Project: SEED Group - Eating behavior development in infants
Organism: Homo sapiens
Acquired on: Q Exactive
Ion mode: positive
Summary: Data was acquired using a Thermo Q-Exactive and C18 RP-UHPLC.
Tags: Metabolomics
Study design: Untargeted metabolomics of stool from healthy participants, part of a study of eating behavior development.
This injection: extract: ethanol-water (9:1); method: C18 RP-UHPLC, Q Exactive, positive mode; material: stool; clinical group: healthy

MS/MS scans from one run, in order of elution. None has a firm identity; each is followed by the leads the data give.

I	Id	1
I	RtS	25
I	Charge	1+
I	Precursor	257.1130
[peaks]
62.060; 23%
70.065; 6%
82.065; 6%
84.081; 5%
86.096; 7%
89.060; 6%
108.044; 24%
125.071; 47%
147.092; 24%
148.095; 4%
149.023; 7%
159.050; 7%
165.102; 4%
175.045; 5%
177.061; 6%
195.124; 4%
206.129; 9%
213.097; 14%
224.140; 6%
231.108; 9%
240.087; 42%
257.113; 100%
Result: Precursor loses NH3 to 240.087, C5H8O4 to 125.071. Likely formula C11H16N2O5 ([M+H]+, ion C11H17N2O5+).
Chance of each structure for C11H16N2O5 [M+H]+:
0.39 1-(beta-Ribofuranosyl)-1,4-dihydronicotinamide, NC(=O)C1=CN(C2OC(CO)C(O)C2O)C=CC1
0.13 NC(=O)C1=CN(C2OC(CO)C(O)C2O)CC=C1
0.09 NC(=O)C1=CC=CN(C2OC(CO)C(O)C2O)C1
0.39 none of these

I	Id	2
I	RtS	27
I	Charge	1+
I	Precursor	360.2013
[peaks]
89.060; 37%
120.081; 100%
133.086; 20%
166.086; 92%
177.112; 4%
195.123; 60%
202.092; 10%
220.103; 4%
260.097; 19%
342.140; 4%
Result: By mass alone: 120.081 C8H10N+, 89.060 C4H9O2+. Candidate ion formulas, none certain: C17H30NO7+ (score 0.56, explains 73%).

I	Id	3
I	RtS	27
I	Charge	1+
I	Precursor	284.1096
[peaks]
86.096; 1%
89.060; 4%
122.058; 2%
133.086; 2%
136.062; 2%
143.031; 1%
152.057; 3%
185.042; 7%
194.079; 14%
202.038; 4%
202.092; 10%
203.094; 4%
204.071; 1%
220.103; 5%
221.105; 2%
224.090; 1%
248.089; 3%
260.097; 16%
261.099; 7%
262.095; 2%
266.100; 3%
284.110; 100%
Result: Precursor loses H2O to 266.100, 2 H2O to 248.089, C6H10O5 to 122.058. By mass alone: 136.062 C5H6N5+, 89.060 C4H9O2+, 86.096 C5H12N+.

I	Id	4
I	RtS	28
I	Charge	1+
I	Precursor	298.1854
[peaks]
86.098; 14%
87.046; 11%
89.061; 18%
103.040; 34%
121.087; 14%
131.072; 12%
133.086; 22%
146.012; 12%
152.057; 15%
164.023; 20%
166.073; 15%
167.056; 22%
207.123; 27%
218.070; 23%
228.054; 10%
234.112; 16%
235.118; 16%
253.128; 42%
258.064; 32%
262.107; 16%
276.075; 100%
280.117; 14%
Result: Precursor loses C2H7N to 253.128, C3H9NO2 to 207.123. The ion is C12H28NO7+. A better scan would help confirm this.

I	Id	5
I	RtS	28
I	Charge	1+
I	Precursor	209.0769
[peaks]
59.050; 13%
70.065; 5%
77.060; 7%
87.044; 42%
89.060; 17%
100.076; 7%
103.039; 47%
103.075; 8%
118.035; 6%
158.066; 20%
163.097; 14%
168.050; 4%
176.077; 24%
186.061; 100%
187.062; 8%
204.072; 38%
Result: By mass alone: 103.075 C5H11O2+, 103.039 C4H7O3+, 89.060 C4H9O2+, 87.044 C4H7O2+, 77.060 C3H9O2+, 59.050 C3H7O+.

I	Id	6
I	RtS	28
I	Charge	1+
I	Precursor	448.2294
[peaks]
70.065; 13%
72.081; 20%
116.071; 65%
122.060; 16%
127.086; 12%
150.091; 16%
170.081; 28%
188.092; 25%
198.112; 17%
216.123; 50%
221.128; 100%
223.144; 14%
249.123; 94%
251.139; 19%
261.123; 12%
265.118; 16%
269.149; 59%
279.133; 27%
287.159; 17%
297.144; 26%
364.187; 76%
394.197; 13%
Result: Precursor loses 3 H2O to 394.197. Likely formula C19H33N3O9 ([M+H]+, ion C19H34N3O9+).
Chance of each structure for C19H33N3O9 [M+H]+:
0.18 CC(NC(=O)C(NCC(=O)C(O)C(O)C(O)CO)C(C)C)C(=O)N1CCCC1C(=O)O (in silico)
0.82 none of these

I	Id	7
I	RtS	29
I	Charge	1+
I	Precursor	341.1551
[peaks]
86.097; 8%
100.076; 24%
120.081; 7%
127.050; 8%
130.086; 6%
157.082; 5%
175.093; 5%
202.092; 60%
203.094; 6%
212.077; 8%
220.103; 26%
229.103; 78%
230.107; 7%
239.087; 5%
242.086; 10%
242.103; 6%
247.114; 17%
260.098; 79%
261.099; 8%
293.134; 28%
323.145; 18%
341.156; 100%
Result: Precursor loses H2O to 323.145. By mass alone: 130.086 C6H12NO2+, 127.050 C5H7N2O2+, 120.081 C8H10N+, 100.076 C5H10NO+, 86.097 C5H12N+.

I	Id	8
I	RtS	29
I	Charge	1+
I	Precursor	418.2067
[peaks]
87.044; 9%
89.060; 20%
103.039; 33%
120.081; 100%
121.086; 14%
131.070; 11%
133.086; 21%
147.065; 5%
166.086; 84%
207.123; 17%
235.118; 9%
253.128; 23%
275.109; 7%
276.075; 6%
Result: By mass alone: 131.070 C6H11O3+, 120.081 C8H10N+, 103.039 C4H7O3+, 89.060 C4H9O2+, 87.044 C4H7O2+. Candidate ion formulas, none certain: C19H32NO9+ (score 0.79, explains 88%). If right, neutral C19H28O9, [M+NH4]+.

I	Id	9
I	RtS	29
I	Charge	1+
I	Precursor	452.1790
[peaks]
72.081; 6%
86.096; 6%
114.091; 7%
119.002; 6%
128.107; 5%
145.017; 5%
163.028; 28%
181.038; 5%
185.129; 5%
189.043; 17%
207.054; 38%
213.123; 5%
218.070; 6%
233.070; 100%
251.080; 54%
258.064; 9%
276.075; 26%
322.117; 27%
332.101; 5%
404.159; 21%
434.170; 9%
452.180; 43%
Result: By mass alone: 86.096 C5H12N+, 72.081 C4H10N+.

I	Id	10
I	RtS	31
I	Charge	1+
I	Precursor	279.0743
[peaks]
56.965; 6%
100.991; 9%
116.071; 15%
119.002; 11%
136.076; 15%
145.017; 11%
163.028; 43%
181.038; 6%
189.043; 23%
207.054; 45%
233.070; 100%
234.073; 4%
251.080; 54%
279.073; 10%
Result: Reads as metal adduct ion.

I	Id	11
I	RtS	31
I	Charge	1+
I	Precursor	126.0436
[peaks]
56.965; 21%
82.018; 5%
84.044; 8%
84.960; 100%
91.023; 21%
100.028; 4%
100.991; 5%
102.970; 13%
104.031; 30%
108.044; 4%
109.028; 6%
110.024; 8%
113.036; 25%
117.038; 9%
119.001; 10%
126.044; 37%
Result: By mass alone: 110.024 C5H4NO2+, 84.044 C4H6NO+.

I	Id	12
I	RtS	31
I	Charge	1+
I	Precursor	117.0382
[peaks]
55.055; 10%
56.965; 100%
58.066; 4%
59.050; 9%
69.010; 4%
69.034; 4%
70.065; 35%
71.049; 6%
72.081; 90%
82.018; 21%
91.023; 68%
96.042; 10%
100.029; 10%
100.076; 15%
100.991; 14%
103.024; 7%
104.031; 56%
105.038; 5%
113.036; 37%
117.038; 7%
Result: By mass alone: 71.049 C4H7O+, 59.050 C3H7O+, 55.055 C4H7+.

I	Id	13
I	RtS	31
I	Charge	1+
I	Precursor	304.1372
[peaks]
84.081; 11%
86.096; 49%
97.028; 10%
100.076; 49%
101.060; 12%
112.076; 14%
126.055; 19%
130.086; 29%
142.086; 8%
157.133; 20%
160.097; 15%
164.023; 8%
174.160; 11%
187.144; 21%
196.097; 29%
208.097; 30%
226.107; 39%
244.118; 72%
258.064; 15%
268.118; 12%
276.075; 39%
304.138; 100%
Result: Precursor loses 2 H2O to 268.118. Ion formula probably C13H22NO7+.

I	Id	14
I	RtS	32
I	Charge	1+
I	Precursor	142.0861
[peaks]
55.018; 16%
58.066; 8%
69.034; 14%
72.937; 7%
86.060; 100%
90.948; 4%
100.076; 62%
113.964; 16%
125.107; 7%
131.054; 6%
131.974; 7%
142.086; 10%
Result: Precursor loses C2H2O to 100.076. Likely formula C7H11NO2 ([M+H]+, ion C7H12NO2+).
Chance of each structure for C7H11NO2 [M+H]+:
0.15 2-methyl-N-propanoylprop-2-enamide, C=C(C)C(=O)NC(=O)CC
0.85 none of these

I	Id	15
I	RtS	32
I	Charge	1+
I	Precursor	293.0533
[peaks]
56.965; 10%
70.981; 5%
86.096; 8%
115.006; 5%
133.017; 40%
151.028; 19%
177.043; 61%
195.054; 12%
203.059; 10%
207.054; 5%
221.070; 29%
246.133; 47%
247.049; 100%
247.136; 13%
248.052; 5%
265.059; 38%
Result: Likely calcium adduct ion: CaC9H17O8+.
